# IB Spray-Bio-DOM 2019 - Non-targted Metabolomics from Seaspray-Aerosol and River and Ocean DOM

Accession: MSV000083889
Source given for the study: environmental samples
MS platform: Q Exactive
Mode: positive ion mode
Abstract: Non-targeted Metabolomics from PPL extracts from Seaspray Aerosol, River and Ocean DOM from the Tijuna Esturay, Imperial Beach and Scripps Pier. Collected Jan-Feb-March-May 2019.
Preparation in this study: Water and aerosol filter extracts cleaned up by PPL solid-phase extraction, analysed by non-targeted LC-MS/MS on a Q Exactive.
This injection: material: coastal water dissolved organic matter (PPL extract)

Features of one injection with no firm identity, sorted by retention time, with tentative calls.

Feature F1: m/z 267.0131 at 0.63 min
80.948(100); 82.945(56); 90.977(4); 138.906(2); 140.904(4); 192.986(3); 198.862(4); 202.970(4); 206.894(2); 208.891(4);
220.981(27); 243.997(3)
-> Likely inorganic or metal-containing ion. Estimated probability 0.80.

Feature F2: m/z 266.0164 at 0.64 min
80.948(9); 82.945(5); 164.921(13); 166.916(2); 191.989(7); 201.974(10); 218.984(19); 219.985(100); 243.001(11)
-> Likely inorganic or metal-containing ion. Estimated probability 0.80.

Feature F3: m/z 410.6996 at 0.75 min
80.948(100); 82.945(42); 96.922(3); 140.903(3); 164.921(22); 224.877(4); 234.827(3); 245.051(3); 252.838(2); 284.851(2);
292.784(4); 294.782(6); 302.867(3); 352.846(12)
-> Likely inorganic or metal-containing ion. Estimated probability 0.80.

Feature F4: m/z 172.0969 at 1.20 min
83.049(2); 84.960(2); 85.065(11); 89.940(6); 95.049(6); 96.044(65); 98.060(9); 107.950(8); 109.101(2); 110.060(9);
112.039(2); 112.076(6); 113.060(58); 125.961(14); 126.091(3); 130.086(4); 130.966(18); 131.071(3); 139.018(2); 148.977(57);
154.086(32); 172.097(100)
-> Ion formula probably C8H14NO3+. Estimated probability 0.62.
Peak formulas, by exact mass: 85.065 C5H9O+ (loss of C3H5NO2) | 95.049 C6H7O+ (loss of C2H7NO2) | 96.044 C5H6NO+ (loss of C3H8O2) | 98.060 C5H8NO+ (loss of C3H6O2) | 110.060 C6H8NO+ (loss of C2H6O2) | 112.076 C6H10NO+ (loss of C2H4O2) | 113.060 C6H9O2+ (loss of C2H5NO) | 130.086 C6H12NO2+ (loss of C2H2O) | 131.071 C6H11O3+ (loss of C2H3N) | 154.086 C8H12NO2+ (loss of H2O) | 172.097 precursor

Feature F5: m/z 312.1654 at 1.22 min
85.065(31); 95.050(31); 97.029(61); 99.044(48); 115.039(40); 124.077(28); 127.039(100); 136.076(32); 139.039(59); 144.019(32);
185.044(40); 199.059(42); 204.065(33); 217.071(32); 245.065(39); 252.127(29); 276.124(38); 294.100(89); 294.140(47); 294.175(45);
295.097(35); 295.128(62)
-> Ion formula probably C12H26NO8+. Another ion of the same compound would help confirm this. Estimated probability 0.68.
Peak formulas, by exact mass: 85.065 C5H9O+ | 95.050 C6H7O+ | 97.029 C5H5O2+ | 99.044 C5H7O2+ | 115.039 C5H7O3+ (loss of C7H19NO5) | 124.077 C7H10NO+ (loss of C5H16O7) | 127.039 C6H7O3+ (loss of C6H19NO5) | 136.076 C8H10NO+ (loss of C4H16O7) | 139.039 C7H7O3+ (loss of C5H19NO5) | 217.071 C9H13O6+ (loss of C3H13NO2)

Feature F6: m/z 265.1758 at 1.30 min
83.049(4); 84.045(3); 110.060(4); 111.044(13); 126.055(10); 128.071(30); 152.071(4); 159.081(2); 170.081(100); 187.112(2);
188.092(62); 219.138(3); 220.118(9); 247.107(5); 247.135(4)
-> Ion C11H25N2O5+, likely [M+NH4]+ of C11H21NO5; structure open. Estimated probability 0.83.
Peak formulas, by exact mass: 83.049 C5H7O+ (loss of C6H18N2O4) | 110.060 C6H8NO+ (loss of C5H17NO4) | 111.044 C6H7O2+ (loss of C5H18N2O3) | 126.055 C6H8NO2+ (loss of C5H17NO3) | 128.071 C6H10NO2+ (loss of C5H15NO3) | 170.081 C8H12NO3+ (loss of C3H13NO2) | 188.092 C8H14NO4+ (loss of C3H11NO) | 220.118 C9H18NO5+ (loss of C2H7N)

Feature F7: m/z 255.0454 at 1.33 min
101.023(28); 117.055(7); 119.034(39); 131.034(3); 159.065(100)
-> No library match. No formula scored well. Small ions: 101.023 C4H5O3+.

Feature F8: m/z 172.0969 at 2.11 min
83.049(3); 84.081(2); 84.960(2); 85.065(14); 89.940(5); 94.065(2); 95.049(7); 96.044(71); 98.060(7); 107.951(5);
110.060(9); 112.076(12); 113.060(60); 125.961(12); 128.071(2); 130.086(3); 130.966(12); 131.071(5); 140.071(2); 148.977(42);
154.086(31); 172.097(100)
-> Ion formula probably C8H14NO3+. Estimated probability 0.62.
Peak formulas, by exact mass: 85.065 C5H9O+ (loss of C3H5NO2) | 95.049 C6H7O+ (loss of C2H7NO2) | 96.044 C5H6NO+ (loss of C3H8O2) | 98.060 C5H8NO+ (loss of C3H6O2) | 110.060 C6H8NO+ (loss of C2H6O2) | 112.076 C6H10NO+ (loss of C2H4O2) | 113.060 C6H9O2+ (loss of C2H5NO) | 131.071 C6H11O3+ (loss of C2H3N) | 154.086 C8H12NO2+ (loss of H2O) | 172.097 precursor

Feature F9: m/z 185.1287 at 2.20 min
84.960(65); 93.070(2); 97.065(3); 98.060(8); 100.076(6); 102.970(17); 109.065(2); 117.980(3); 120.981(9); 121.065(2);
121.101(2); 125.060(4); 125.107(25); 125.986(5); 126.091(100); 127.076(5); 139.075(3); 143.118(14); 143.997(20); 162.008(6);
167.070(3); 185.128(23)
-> [M+H]+ of C9H16N2O2; a weak lead is N-[3-(2-oxopyrrolidin-1-yl)propyl]acetamide, CC(=O)NCCCN1CCCC1=O or something close to it. Estimated probability 0.51.
Peak formulas, by exact mass: 98.060 C5H8NO+ (loss of C4H9NO) | 100.076 C5H10NO+ (loss of C4H7NO) | 125.060 C7H9O2+ (loss of C2H8N2) | 125.107 C7H13N2+ (loss of C2H4O2) | 126.091 C7H12NO+ (loss of C2H5NO) | 127.076 C7H11O2+ (loss of C2H6N2) | 143.118 C7H15N2O+ (loss of C2H2O) | 185.128 precursor
Possible structures for C9H16N2O2 [M+H]+ (probability): N-[3-(2-oxopyrrolidin-1-yl)propyl]acetamide, CC(=O)NCCCN1CCCC1=O: 0.36 | not listed: 0.64

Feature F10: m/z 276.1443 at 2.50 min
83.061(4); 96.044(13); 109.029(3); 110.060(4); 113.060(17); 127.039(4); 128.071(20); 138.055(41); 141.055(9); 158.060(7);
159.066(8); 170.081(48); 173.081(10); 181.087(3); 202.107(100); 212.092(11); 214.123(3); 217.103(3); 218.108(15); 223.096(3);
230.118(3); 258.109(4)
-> Ion C12H22NO6+, likely [M+H]+ of C12H21NO6; structure open. Estimated probability 0.77.
Peak formulas, by exact mass: 96.044 C5H6NO+ (loss of C7H16O5) | 110.060 C6H8NO+ (loss of C6H14O5) | 113.060 C6H9O2+ (loss of C6H13NO4) | 127.039 C6H7O3+ (loss of C6H15NO3) | 128.071 C6H10NO2+ (loss of C6H12O4) | 138.055 C7H8NO2+ (loss of C5H14O4) | 141.055 C7H9O3+ (loss of C5H13NO3) | 158.060 C10H8NO+ (loss of C2H14O5) | 159.066 C7H11O4+ (loss of C5H11NO2) | 170.081 C8H12NO3+ (loss of C4H10O3) | 173.081 C8H13O4+ (loss of C4H9NO2) | 202.107 C9H16NO4+ (loss of C3H6O2) | 212.092 C10H14NO4+ (loss of C2H8O2)
Possible structures for C12H21NO6 [M+H]+ (probability): methyl 3-[bis(3-methoxy-3-oxopropyl)amino]propanoate, COC(=O)CCN(CCC(=O)OC)CCC(=O)OC: 0.18 | not listed: 0.82

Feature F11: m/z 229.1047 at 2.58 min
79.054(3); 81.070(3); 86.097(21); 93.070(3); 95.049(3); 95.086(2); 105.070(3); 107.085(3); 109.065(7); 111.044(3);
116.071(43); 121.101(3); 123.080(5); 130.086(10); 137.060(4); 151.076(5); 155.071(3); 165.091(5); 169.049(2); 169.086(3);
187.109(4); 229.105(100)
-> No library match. No formula scored well. Small ions: 155.071 C8H11O3+, 105.070 C8H9+, 93.070 C7H9+, 86.097 C5H12N+, 79.054 C6H7+.

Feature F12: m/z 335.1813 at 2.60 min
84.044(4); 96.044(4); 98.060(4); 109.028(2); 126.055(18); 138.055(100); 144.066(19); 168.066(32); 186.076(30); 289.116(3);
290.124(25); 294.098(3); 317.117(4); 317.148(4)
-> Ion formula probably C14H27N2O7+. Likely class: Organooxygen compounds. Estimated probability 0.77.
Peak formulas, by exact mass: 96.044 C5H6NO+ | 126.055 C6H8NO2+ | 138.055 C7H8NO2+ (loss of C7H19NO5) | 144.066 C6H10NO3+ (loss of C8H17NO4) | 168.066 C8H10NO3+ (loss of C6H17NO4) | 186.076 C8H12NO4+ (loss of C6H15NO3) | 290.124 C12H20NO7+ (loss of C2H7N)

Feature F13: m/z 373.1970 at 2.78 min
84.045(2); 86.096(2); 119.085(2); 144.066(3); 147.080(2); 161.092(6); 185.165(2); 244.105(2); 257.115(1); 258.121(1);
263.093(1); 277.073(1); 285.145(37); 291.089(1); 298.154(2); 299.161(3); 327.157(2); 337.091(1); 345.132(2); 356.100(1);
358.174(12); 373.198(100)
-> Ion C17H29N2O7+, likely [M+H]+ of C17H28N2O7; structure open. Likely class: Carboxylic acids and derivatives. A better scan would help confirm this. Estimated probability 0.87.
Peak formulas, by exact mass: 84.045 C4H6NO+ | 86.096 C5H12N+ | 119.085 C9H11+ | 144.066 C6H10NO3+ | 147.080 C10H11O+ | 161.092 C6H13N2O3+ | 185.165 C10H21N2O+ (loss of C7H8O6) | 285.145 C13H21N2O5+ (loss of C4H8O2) | 299.161 C14H23N2O5+ (loss of C3H6O2) | 358.174 C16H26N2O7+• | 373.198 precursor

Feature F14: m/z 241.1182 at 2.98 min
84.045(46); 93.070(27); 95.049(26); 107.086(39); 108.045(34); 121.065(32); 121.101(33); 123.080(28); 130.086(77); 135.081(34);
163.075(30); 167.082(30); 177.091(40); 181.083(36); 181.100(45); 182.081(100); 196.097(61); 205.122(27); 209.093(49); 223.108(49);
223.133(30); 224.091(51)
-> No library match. Ranked ion formulas (unconfirmed): C11H17N2O4+ 0.95. If right, neutral C11H16N2O4, [M+H]+. Assuming C11H17N2O4+: assigned ions: 224.091 C11H14NO4+, 223.108 C11H15N2O3+, 209.093 C10H13N2O3+, 196.097 C10H14NO3+, 182.081 C9H12NO3+, 167.082 C8H11N2O2+, 163.075 C10H11O2+, 135.081 C9H11O+, 130.086 C6H12NO2+, 123.080 C8H11O+, 121.101 C9H13+, 121.065 C8H9O+, 108.045 C6H6NO+, 107.086 C8H11+, 95.049 C6H7O+, 93.070 C7H9+, 84.045 C4H6NO+. Mass differences fit NH3 to 224.091, H2O to 223.108, CH4O to 209.093, CH3NO to 196.097.

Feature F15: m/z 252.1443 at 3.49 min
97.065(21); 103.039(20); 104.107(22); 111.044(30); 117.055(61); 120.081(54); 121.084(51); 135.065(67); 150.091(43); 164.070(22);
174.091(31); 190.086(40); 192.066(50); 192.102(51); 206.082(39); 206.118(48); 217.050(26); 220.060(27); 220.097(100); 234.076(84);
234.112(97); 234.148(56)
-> Ion formula probably C10H22NO6+. Another ion of the same compound would help confirm this.

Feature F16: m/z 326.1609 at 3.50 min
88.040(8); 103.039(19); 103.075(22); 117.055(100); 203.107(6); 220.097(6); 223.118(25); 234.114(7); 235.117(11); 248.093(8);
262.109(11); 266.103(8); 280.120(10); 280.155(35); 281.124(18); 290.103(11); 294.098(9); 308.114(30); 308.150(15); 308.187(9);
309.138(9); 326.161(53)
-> Ion C16H24NO6+, likely [M+H]+ of C16H23NO6; structure open. Estimated probability 0.86.
Peak formulas, by exact mass: 88.040 C3H6NO2+ | 103.039 C4H7O3+ | 103.075 C5H11O2+ | 117.055 C5H9O3+ | 203.107 C13H15O2+ (loss of C3H9NO4) | 220.097 C12H14NO3+ (loss of C4H10O3) | 223.118 C9H19O6+ (loss of C7H5N) | 248.093 C13H14NO4+ (loss of C3H10O2) | 266.103 C13H16NO5+ (loss of C3H8O) | 280.155 C15H22NO4+ (loss of CH2O2) | 308.150 C16H22NO5+ (loss of H2O) | 326.161 precursor

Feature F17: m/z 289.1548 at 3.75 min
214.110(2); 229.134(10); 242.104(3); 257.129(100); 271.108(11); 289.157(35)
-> Tentatively COC(=O)c1ccc(C)cc1C1=NC(C)(C(C)C)C(=O)N1 (C16H20N2O3, [M+H]+). Estimated probability 0.62.
Peak formulas, by exact mass: 229.134 C14H17N2O+ (loss of C2H4O2) | 257.129 C15H17N2O2+ (loss of CH4O) | 289.157 precursor
Possible structures for C16H20N2O3 [M+H]+ (probability): COC(=O)c1ccc(C)cc1C1=NC(C)(C(C)C)C(=O)N1: 0.62 | Imazamethabenz methyl (meta), COC(=O)c1cc(C)ccc1C1=NC(C)(C(C)C)C(=O)N1: 0.16 | Rollipyrrole, C=CC1=C(C)C(=O)NC1(C=C1NC(=O)C(CC)=C1C)OC: 0.06 | CCC1=C(C)C(=O)NC1=Cc1[nH]c(C)c(C(=O)OC)c1C: 0.04 | not listed: 0.12

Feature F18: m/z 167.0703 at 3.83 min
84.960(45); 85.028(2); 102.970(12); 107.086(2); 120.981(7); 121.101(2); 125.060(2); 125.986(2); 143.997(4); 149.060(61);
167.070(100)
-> [M+H]+ of C9H10O3, probably Paeonol, COc1ccc(C(C)=O)c(O)c1.

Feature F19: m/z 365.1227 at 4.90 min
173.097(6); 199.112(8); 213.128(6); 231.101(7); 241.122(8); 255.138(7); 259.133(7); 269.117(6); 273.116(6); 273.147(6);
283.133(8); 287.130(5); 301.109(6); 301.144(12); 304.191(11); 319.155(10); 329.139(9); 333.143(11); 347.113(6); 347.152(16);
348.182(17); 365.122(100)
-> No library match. No formula scored well. Mass differences fit H2O to 347.113.

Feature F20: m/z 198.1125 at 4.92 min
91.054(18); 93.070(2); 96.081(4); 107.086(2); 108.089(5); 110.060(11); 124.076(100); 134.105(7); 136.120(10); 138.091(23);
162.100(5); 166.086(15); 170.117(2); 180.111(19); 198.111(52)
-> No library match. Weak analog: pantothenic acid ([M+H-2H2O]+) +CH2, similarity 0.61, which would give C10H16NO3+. Ranked ion formulas (unconfirmed): C10H16NO3+ 0.51. If right, neutral C10H15NO3, [M+H]+. Assuming C10H16NO3+: peaks explained: 166.086 C9H12NO2+, 138.091 C8H12NO+, 124.076 C7H10NO+, 110.060 C6H8NO+, 91.054 C7H7+. Mass differences fit CH4O to 166.086, C2H4O2 to 138.091.

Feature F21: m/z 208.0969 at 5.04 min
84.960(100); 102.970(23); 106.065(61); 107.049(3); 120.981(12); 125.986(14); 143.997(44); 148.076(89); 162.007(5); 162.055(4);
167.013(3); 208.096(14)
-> Composition C11H14NO3+; not identified further. A better scan would help confirm this. Much of the strong signal is not assigned to this ion.

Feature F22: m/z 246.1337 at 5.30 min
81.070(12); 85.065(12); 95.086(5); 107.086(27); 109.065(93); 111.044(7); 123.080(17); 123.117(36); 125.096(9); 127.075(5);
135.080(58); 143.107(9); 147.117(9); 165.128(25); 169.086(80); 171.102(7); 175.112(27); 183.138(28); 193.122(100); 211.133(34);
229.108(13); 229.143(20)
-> Ion C11H20NO5+, likely [M+NH4]+ of C11H16O5; structure open. Estimated probability 0.97.
Peak formulas, by exact mass: 81.070 C6H9+ (loss of C5H11NO5) | 85.065 C5H9O+ (loss of C6H11NO4) | 95.086 C7H11+ (loss of C4H9NO5) | 107.086 C8H11+ (loss of C3H9NO5) | 109.065 C7H9O+ (loss of C4H11NO4) | 111.044 C6H7O2+ (loss of C5H13NO3) | 123.080 C8H11O+ (loss of C3H9NO4) | 123.117 C9H15+ (loss of C2H5NO5) | 125.096 C8H13O+ (loss of C3H7NO4) | 127.075 C7H11O2+ (loss of C4H9NO3) | 135.080 C9H11O+ (loss of C2H9NO4) | 143.107 C8H15O2+ (loss of C3H5NO3) | 169.086 C9H13O3+ (loss of C2H7NO2) | 171.102 C9H15O3+ (loss of C2H5NO2) | 229.108 C11H17O5+ (loss of NH3)
